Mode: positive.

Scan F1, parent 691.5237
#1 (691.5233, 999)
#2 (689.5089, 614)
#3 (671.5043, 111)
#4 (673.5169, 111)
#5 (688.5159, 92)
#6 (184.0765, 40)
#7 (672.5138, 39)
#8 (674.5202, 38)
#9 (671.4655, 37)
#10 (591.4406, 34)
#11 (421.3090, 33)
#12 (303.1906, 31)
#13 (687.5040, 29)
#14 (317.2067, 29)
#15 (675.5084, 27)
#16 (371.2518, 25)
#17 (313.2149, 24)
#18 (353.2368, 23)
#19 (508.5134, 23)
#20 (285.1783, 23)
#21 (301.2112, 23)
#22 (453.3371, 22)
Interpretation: Precursor loses H2O to 673.5169. Candidate ion formulas, none certain: C40H71N2O7+ (score 0.23, explains 85%). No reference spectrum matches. RT = 8.6 min

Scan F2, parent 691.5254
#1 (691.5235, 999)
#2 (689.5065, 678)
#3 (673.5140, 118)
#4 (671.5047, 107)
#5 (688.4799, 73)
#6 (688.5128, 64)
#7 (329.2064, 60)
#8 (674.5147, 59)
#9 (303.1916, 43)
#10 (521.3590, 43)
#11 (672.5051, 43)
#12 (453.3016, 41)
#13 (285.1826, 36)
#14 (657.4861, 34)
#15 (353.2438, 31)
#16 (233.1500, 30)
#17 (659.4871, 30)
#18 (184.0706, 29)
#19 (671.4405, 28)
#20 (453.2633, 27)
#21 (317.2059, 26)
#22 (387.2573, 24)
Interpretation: Precursor loses H2O to 673.5140. Candidate ion formulas, none certain: C43H72NaO5+ (score 0.15, explains 77%). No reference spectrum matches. RT = 8.7 min

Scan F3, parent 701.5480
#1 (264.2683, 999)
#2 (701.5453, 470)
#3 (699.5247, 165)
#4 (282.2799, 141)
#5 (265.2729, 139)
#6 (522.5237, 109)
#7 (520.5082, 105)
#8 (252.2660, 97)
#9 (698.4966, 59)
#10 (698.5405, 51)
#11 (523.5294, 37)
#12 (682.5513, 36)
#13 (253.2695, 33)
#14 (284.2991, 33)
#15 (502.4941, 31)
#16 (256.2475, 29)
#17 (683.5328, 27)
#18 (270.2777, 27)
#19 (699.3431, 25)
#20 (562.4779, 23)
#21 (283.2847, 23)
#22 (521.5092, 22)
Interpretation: Likely the lipid SM 34:2;O2 (C39H77N2O6P, [M+H]+). A better scan would help confirm this. (p = 0.83). RT = 8.7 min.
Peak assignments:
252.2660 C17H34N+
264.2683 C18H34N+
282.2799 C18H36NO+
520.5082 C34H66NO2+
522.5237 C34H68NO2+

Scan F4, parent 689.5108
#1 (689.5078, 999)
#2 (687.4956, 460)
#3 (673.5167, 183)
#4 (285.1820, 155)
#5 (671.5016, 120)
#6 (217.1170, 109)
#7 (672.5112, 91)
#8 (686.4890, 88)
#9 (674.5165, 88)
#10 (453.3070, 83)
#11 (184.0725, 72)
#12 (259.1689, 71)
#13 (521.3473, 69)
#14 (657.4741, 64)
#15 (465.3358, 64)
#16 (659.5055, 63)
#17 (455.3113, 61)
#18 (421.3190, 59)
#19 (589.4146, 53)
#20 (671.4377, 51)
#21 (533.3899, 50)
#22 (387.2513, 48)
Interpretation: Precursor loses H2O to 671.5016, CH2O to 659.5055. Candidate ion formulas, none certain: C40H69N2O7+ (score 0.13, explains 91%); C37H73N2O7S+ (score 0.09, explains 91%). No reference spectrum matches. RT = 8.7 min

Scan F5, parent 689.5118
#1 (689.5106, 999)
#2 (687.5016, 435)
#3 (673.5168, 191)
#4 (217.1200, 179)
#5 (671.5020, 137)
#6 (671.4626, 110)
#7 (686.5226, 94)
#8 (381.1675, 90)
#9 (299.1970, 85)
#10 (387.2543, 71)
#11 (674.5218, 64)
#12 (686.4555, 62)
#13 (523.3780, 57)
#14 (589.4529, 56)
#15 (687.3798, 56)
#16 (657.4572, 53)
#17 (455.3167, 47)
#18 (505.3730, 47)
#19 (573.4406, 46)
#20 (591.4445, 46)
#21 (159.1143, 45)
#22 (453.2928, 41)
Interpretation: Precursor loses H2O to 671.5020. Candidate ion formulas, none certain: C37H73N2O7S+ (score 0.17, explains 73%). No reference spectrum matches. RT = 8.8 min

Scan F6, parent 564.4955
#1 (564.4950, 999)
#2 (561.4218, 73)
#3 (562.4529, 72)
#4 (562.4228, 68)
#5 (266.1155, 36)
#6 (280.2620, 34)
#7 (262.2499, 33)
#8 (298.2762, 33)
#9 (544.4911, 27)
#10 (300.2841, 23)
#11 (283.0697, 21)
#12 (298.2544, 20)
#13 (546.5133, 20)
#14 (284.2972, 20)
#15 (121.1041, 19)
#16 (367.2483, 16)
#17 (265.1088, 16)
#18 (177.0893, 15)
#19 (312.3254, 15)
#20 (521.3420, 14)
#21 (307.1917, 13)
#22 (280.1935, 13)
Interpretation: The ion is C33H67NNaO4+. This ion alone may not settle the call. RT = 8.8 min

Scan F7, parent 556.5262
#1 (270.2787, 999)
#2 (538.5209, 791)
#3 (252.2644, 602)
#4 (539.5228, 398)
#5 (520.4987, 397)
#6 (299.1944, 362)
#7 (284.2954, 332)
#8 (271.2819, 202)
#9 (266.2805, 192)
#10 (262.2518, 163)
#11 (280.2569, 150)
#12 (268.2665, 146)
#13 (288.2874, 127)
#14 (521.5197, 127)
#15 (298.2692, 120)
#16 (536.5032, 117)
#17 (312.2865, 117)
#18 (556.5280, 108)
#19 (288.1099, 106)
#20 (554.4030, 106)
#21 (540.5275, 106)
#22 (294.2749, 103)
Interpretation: Ion C34H70NO4+, likely [M+H]+ of C34H69NO4; structure open. Class: Sphingolipids. (p = 0.81). RT = 8.9 min.
Peak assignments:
262.2518 C18H32N+
270.2787 C17H36NO+
284.2954 C18H38NO+
288.2874 C17H38NO2+
312.2865 C19H38NO2+
538.5209 C34H68NO3+ (H2O lost)
556.5280 precursor

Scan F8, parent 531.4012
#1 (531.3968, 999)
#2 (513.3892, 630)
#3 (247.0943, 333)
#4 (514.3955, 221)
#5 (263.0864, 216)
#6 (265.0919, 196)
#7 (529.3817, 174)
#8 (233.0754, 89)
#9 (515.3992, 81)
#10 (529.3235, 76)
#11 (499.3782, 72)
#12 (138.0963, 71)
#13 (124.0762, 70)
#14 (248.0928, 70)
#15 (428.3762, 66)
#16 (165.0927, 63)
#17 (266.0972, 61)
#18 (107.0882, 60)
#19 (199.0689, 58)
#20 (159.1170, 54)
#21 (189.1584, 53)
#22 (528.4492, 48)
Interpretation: Precursor loses H2O to 513.3892, CH4O to 499.3782. Fragments with one fitting formula: 159.1170 C12H15+. No confident formula. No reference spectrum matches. RT = 9.0 min

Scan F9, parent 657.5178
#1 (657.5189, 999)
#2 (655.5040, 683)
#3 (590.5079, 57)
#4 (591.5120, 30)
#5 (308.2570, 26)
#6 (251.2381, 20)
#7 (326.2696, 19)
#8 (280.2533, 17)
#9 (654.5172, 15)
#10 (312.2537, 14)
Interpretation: Likely inorganic or metal-containing ion. (p = 0.80). RT = 9.0 min

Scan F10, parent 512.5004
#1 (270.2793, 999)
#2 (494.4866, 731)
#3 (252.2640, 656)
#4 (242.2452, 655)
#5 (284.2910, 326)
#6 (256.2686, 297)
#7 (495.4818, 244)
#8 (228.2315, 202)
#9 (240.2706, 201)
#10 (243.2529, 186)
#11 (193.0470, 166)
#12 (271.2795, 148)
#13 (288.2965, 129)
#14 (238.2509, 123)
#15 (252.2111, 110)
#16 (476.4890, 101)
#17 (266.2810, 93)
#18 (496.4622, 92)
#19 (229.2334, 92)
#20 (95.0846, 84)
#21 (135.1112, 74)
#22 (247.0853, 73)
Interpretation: Ion C32H66NO3+, likely [M+H]+ of C32H65NO3; structure open. RT = 9.1 min

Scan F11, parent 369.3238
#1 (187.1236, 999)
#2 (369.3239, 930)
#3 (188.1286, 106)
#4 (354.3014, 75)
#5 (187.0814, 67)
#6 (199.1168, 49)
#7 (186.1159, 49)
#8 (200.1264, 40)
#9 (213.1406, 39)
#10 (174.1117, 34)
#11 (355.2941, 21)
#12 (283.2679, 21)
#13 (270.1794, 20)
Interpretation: Ion formula probably C25H41N2+. (p = 0.80). RT = 9.1 min.
Peak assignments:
187.1236 C12H15N2+
369.3239 precursor

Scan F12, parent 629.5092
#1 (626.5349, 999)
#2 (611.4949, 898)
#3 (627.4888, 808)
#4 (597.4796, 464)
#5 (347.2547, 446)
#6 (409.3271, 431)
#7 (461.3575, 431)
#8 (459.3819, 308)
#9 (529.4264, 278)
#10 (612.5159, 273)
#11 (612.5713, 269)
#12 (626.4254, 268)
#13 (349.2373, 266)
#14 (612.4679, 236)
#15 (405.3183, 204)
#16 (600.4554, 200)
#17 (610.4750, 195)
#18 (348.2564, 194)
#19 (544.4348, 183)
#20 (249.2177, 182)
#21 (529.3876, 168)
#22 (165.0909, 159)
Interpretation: No confident formula. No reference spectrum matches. RT = 9.1 min

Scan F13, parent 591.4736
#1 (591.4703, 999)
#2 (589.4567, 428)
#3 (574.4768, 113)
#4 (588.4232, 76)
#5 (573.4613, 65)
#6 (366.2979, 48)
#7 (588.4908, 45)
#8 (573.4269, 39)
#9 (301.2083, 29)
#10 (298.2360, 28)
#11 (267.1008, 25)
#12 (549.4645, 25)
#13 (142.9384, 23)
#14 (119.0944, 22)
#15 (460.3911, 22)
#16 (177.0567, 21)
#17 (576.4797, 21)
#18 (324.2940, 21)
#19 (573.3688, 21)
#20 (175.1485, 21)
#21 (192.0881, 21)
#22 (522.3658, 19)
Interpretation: Ion formula probably C35H68KO4+. This ion alone may not settle the call. RT = 9.1 min

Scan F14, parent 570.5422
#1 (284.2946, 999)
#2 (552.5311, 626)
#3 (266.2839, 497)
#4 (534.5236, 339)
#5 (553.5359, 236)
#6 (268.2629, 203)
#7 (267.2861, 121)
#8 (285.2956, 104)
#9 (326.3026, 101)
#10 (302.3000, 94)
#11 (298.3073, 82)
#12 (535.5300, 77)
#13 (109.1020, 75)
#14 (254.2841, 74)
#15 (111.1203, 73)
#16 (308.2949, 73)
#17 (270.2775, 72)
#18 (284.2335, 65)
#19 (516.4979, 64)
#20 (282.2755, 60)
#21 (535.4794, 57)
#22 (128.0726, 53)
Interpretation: Tentatively the lipid Cer 35:0;O3 (C35H71NO4, [M+H]+). (p = 0.50). RT = 9.1 min.
Peak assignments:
109.1020 C8H13+
254.2841 C17H36N+
266.2839 C18H36N+
268.2629 C17H34NO+
270.2775 C17H36NO+
284.2946 C18H38NO+
298.3073 C19H40NO+
308.2949 C20H38NO+
326.3026 C20H40NO2+
516.4979 C31H66NO4+ (C4H6 lost)
534.5236 C35H68NO2+ (2 H2O lost)
552.5311 C35H70NO3+ (H2O lost)

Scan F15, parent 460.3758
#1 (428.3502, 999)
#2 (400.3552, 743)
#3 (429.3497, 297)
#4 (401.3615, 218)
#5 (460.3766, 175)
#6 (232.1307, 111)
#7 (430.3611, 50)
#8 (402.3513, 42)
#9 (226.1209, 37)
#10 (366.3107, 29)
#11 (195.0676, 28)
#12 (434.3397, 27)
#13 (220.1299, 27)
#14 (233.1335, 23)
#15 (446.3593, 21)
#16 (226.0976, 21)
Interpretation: Precursor loses CH4O to 428.3502, C2H4O2 to 400.3552. Candidate ion formulas, none certain: C29H50NO3+ (score 0.72, explains 73%). The first would be C29H49NO3 as [M+H]+. If C29H50NO3+: main product ions: 428.3502 C28H46NO2+, 400.3552 C27H46NO+, 232.1307 C14H18NO2+. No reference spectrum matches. RT = 9.2 min

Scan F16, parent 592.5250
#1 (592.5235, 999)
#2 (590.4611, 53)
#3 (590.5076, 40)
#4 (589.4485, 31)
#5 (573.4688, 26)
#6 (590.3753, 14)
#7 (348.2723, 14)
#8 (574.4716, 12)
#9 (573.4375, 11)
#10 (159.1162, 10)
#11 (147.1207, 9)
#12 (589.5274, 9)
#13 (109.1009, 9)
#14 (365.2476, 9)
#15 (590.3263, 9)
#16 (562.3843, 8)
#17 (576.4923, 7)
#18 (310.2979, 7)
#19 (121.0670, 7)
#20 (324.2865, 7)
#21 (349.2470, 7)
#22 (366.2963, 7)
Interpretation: The ion is C37H70NO4+. A better scan would help confirm this. RT = 9.2 min

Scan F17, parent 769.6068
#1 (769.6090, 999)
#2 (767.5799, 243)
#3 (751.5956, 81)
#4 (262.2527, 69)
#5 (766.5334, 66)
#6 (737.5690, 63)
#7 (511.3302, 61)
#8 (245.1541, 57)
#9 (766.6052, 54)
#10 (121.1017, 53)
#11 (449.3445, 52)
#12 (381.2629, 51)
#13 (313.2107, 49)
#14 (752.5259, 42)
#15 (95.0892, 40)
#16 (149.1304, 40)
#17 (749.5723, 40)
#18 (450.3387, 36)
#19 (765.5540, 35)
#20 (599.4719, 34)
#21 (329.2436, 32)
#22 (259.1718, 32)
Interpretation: Precursor loses H2O to 751.5956. Fragments with one fitting formula: 121.1017 C9H13+. No confident formula. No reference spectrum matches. RT = 9.2 min

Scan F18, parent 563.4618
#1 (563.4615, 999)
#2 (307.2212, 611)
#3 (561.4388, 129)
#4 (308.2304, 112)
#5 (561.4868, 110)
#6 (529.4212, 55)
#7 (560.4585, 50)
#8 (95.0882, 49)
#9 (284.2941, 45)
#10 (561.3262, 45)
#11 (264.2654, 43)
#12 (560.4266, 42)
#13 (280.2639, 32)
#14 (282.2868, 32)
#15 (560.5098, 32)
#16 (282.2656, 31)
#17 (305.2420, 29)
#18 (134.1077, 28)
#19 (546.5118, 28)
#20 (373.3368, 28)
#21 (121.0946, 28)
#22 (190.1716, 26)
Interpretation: Ion formula probably C33H64NaO5+. RT = 9.3 min.
Peak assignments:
305.2420 C18H34NaO2+
307.2212 C17H32NaO3+
563.4615 precursor

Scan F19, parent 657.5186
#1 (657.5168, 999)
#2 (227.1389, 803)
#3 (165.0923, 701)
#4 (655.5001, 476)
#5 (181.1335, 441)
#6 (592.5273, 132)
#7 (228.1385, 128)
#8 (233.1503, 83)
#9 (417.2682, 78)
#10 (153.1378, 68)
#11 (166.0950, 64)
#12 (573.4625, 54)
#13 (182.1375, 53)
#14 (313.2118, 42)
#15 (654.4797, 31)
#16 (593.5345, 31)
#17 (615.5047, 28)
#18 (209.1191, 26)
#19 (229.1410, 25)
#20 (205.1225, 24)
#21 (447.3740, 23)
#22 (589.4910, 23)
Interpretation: Candidate ion formulas, none certain: C40H69N2O5+ (score 0.28, explains 90%). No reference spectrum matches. RT = 9.3 min

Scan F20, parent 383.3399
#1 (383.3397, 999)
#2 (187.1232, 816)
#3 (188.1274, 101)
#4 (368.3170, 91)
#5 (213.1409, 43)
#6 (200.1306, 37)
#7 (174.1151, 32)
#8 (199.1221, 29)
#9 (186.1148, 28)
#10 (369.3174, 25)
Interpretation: Ion formula probably C26H43N2+. (p = 0.82). RT = 9.3 min.
Peak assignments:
187.1232 C12H15N2+
383.3397 precursor

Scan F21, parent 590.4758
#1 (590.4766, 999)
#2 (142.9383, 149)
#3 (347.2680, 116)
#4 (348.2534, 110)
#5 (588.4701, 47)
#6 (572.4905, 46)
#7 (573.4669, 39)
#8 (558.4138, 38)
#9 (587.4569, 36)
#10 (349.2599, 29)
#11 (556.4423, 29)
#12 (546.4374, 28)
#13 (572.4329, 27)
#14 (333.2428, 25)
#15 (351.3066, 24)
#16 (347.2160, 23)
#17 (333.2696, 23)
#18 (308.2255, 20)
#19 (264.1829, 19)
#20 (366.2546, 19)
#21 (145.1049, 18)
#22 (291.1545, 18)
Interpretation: Ion formula probably C34H65NNaO5+. A better scan would help confirm this. RT = 9.4 min

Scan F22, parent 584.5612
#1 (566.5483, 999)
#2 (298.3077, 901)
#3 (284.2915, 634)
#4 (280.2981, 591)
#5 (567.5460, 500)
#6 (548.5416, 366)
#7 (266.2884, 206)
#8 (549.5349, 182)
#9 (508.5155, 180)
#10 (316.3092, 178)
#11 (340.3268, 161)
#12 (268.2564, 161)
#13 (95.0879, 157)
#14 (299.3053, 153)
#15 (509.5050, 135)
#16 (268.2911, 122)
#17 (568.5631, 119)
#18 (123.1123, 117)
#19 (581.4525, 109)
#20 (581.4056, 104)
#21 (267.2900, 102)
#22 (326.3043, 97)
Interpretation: Tentatively the lipid Cer 36:0;O3 (C36H73NO4, [M+H]+). (p = 0.58). RT = 9.4 min.
Peak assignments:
280.2981 C19H38N+
284.2915 C18H38NO+
298.3077 C19H40NO+
326.3043 C20H40NO2+
548.5416 C36H70NO2+ (2 H2O lost)
566.5483 C36H72NO3+ (H2O lost)

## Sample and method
Source given for the study: animalia
Instrument: maXis
Preparation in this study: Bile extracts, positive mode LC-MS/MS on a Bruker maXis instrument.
Run details: method: positive mode LC-MS/MS, maXis; material: feces
Study: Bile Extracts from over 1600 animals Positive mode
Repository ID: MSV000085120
